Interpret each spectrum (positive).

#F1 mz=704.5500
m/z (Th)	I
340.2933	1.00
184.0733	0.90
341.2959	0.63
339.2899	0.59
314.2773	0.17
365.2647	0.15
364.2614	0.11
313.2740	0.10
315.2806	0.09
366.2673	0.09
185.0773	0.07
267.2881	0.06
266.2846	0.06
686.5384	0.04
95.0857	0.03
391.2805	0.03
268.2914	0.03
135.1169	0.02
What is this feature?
Tentative composition C39H77NO7P+. The selected precursor is its M+2 isotope peak. It comes off at 3430 s.

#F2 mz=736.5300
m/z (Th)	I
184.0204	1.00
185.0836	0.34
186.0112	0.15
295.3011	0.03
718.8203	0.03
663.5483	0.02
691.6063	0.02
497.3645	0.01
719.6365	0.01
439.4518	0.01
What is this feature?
Tentative composition C42H75NO7P+. A better scan would help confirm this. Some main peaks are unassigned, so the spectrum may be mixed. It comes off at 3470 s.

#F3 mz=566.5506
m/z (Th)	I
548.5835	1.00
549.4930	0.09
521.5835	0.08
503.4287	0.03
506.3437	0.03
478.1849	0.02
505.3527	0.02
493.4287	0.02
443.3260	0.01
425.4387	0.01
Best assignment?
Tentative composition C36H72NO3+. A better scan would help confirm this. It comes off at 3473 s.

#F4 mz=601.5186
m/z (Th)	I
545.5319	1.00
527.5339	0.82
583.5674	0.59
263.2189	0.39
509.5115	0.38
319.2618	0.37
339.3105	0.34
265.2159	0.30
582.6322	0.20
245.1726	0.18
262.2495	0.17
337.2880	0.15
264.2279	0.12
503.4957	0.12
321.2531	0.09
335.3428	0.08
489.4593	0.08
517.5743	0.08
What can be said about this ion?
Tentative composition C39H69O4+. It comes off at 3510 s.

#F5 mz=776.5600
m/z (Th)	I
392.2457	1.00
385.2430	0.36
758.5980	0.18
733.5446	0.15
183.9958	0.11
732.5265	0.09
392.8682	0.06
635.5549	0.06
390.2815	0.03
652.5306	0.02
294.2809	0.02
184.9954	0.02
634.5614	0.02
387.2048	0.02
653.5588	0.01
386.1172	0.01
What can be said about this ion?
Tentative composition C45H79NO7P+. A better scan would help confirm this. It comes off at 3510 s.

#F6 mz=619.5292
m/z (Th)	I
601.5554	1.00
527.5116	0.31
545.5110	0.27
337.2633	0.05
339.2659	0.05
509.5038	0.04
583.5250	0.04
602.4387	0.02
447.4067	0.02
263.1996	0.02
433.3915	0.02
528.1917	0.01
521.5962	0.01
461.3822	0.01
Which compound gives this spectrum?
Reads as inorganic or metal-containing ion. It comes off at 3512 s.

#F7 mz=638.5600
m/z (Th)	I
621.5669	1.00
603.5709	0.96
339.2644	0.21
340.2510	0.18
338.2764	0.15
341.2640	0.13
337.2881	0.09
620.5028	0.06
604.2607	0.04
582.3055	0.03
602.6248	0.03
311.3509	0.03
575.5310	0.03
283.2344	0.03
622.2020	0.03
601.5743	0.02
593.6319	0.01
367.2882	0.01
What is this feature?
Reads as inorganic or metal-containing ion. A better scan would help confirm this. It comes off at 3515 s.

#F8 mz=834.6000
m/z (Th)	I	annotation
775.5618	1.00	C46H80O7P+ (loss of C2H5NO)
774.7644	0.32
651.5850	0.18	C41H80O3P+
184.0064	0.07
776.3912	0.05
649.5684	0.05	C41H78O3P+
747.4779	0.02
650.6199	0.02
816.6781	0.01
791.6630	0.01
What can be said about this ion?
Tentative composition C48H85NO8P+. It comes off at 3518 s.

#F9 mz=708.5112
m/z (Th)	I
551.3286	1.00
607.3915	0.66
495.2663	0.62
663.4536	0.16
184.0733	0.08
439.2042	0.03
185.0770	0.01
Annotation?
Formula candidates: C44H71NO4P+ (97% of fragment height). Neutral losses: C2H7N to 663.4536. It comes off at 3520 s.

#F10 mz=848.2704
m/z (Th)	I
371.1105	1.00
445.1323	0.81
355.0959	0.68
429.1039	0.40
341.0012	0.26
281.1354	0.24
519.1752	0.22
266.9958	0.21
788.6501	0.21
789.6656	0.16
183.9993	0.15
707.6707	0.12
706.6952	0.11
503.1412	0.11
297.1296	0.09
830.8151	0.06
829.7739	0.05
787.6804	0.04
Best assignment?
Reads as siloxane background ion. A better scan would help confirm this. It comes off at 3526 s.

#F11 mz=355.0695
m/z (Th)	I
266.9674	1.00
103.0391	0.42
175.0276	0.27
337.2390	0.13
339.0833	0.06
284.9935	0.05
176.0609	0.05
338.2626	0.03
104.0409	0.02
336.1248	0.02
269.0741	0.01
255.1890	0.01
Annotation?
Reads as siloxane background ion. A better scan would help confirm this. It comes off at 3567 s.

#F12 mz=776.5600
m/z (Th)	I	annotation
392.2945	1.00
385.2690	0.33
733.5574	0.29	C44H78O6P+ (loss of HNCO)
651.6289	0.24
758.6176	0.17
183.9826	0.12
652.6145	0.12
732.5809	0.10
635.6029	0.07
390.3060	0.05
653.6016	0.03
634.6082	0.02
387.2722	0.02
650.6215	0.02
386.1820	0.02
391.4370	0.02
237.0170	0.02
294.3340	0.02
What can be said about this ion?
Tentative composition C45H79NO7P+. Likely class: Glycerophospholipids. It comes off at 3576 s.

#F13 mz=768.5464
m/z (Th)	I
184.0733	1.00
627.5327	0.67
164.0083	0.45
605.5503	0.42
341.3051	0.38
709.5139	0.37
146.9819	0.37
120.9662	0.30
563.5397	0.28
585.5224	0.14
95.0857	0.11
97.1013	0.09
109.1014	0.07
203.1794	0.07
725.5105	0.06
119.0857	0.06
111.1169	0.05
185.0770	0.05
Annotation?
Low-mass fragments fit 119.0857 C9H11+, 111.1169 C8H15+, 109.1014 C8H13+, 97.1013 C7H13+, 95.0857 C7H11+. It comes off at 3576 s.

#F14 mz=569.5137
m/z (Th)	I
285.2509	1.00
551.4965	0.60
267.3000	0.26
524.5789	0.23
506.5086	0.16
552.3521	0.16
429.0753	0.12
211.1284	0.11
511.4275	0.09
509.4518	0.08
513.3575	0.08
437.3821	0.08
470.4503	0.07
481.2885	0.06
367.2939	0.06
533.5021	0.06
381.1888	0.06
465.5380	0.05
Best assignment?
Tentative composition C35H69O5+. It comes off at 3602 s.

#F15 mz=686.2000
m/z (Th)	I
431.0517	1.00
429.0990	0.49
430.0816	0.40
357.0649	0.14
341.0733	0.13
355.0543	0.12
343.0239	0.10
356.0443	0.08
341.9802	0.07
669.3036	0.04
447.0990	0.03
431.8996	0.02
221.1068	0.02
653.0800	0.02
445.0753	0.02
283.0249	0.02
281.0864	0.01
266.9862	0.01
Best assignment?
Reads as siloxane background ion. A better scan would help confirm this. It comes off at 3605 s.

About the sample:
Source: Mus musculus
MS platform: LTQ Orbitrap Velos
Material: lung
Method: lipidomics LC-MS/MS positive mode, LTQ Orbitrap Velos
Time: 4 days
Title: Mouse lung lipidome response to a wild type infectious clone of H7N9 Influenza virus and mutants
